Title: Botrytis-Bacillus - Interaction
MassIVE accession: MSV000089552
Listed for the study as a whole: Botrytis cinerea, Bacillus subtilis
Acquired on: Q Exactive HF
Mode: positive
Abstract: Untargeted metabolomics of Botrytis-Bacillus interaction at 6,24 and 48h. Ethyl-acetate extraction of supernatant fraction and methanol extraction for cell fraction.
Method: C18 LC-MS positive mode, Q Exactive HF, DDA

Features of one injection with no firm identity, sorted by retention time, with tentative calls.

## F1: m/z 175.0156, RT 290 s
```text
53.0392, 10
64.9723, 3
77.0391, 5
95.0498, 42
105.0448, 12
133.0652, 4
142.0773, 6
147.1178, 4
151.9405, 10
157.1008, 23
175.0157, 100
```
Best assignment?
Tentatively Phenylphosphoric acid, O=P(O)(O)Oc1ccccc1 (C6H7O4P, [M+H]+). The call may need more than this one scan.
Peak assignments: 53.0392 C4H5+; 77.0391 C6H5+ (loss of H3PO4); 95.0498 C6H7O+ (loss of HPO3); 175.0157 C6H8O4P+ precursor
Chance of each structure for C6H7O4P [M+H]+: Phenylphosphoric acid, O=P(O)(O)Oc1ccccc1 (56%); not listed (44%)

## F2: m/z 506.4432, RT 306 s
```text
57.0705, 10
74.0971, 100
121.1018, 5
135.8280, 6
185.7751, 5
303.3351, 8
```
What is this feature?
Small ions: 74.0971 C4H12N+, 57.0705 C4H9+.

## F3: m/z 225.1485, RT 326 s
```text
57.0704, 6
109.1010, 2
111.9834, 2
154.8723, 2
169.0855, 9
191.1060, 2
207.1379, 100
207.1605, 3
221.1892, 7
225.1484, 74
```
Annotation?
Likely formula C13H20O3 ([M+H]+, ion C13H21O3+).
Peak assignments: 57.0704 C4H9+; 169.0855 C9H13O3+ (loss of C4H8); 207.1379 C13H19O2+ (loss of H2O); 225.1484 C13H21O3+ precursor
Chance of each structure for C13H20O3 [M+H]+: CC(C)CC(O)=C1C(=O)CC(C)(C)CC1=O (7%); CC1C=CC2(O)C(C)(C)CC(=O)CC2(C)O1 (3%); not listed (90%)

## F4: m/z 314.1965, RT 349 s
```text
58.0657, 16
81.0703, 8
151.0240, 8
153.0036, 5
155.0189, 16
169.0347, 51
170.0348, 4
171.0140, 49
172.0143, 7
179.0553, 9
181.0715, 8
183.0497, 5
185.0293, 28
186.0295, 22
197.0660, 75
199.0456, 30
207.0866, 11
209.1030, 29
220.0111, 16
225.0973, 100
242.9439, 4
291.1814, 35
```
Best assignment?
Small ions: 81.0703 C6H9+, 58.0657 C3H8N+.

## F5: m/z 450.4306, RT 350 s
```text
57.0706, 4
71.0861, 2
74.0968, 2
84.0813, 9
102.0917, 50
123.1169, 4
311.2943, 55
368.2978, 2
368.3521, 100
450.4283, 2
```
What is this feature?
Ion formula C29H56NO2+; adduct and structure open.

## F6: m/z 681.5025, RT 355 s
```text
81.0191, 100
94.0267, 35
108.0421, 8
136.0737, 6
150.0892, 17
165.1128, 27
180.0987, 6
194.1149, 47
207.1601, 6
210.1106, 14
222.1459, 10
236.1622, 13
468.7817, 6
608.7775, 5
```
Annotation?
Likely formula C18H35NO4 ([2M+Na]+, ion C36H70N2NaO8+). This ion alone may not settle the call.
Peak assignments: 81.0191 CH5O4+; 94.0267 C3H5NNaO+; 108.0421 C4H7NNaO+; 136.0737 C6H11NNaO+; 150.0892 C7H13NNaO+; 165.1128 C7H17O4+; 194.1149 C9H17NNaO2+; 207.1601 C10H23O4+; 210.1106 C9H17NNaO3+; 236.1622 C12H23NNaO2+

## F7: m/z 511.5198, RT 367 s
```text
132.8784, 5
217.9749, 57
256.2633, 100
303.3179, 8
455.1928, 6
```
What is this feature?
Best ion formula, uncertain: C32H67N2O2+.
Peak assignments: 256.2633 C16H34NO+

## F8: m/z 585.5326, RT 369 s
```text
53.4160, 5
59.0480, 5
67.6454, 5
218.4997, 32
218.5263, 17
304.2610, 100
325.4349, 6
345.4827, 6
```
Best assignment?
Ion formula C36H70N2NaO2+; adduct and structure open. This ion alone may not settle the call.
Peak assignments: 304.2610 C18H35NNaO+

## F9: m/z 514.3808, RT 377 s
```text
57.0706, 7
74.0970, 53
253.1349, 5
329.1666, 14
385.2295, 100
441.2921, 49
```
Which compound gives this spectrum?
Formula candidates: C32H53NO2P+ (score 0.22, explains 80%). Small ions: 74.0970 C4H12N+.

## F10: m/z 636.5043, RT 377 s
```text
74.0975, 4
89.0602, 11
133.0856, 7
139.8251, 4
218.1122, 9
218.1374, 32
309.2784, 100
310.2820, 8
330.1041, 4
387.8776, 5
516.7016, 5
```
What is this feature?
Best ion formula, uncertain: C34H70NO9+. This ion alone may not settle the call.

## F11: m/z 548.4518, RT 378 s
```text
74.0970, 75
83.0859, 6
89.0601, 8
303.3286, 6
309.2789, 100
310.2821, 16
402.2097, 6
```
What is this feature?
Formula candidates: C30H62NO7+ (score 0.40, explains 43%). Small ions: 89.0601 C4H9O2+, 83.0859 C6H11+, 74.0970 C4H12N+.

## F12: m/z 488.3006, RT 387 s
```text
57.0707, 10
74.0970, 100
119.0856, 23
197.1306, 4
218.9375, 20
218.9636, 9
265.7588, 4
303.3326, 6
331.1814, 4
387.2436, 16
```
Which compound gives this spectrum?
Small ions: 119.0856 C9H11+, 74.0970 C4H12N+.

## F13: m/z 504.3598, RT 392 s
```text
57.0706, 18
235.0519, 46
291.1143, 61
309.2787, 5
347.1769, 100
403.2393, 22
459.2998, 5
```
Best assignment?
Ion formula C30H51NO3P+; adduct and structure open. This ion alone may not settle the call.

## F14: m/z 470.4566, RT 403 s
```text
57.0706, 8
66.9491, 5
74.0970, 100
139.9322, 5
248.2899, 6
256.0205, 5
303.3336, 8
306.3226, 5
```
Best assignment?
Ion formula C29H60NO3+; adduct and structure open. A better scan would help confirm this.
Peak assignments: 57.0706 C4H9+; 74.0970 C4H12N+

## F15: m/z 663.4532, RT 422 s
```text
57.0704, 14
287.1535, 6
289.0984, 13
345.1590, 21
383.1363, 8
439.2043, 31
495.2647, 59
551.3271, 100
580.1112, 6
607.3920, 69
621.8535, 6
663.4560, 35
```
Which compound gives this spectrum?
Ion formula C42H64O4P+; adduct and structure open. A better scan would help confirm this.

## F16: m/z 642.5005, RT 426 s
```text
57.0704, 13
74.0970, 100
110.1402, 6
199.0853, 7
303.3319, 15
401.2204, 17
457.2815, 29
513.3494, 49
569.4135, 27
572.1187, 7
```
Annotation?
Small ions: 74.0970 C4H12N+, 57.0704 C4H9+.

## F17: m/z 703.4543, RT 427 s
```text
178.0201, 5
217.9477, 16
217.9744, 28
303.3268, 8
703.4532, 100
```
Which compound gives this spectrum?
Best ion formula, uncertain: C42H64NaO7+. This ion alone may not settle the call.

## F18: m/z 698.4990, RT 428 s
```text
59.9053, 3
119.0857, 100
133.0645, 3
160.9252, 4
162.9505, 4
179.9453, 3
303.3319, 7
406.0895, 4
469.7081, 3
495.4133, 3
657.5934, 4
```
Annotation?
Best ion formula, uncertain: C42H68NO7+.
Peak assignments: 119.0857 C9H11+

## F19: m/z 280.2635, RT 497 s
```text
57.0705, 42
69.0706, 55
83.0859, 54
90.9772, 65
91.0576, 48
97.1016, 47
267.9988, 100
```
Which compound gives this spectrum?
Best ion formula, uncertain: C18H34NO+. Much of the strong signal is not assigned to this ion.
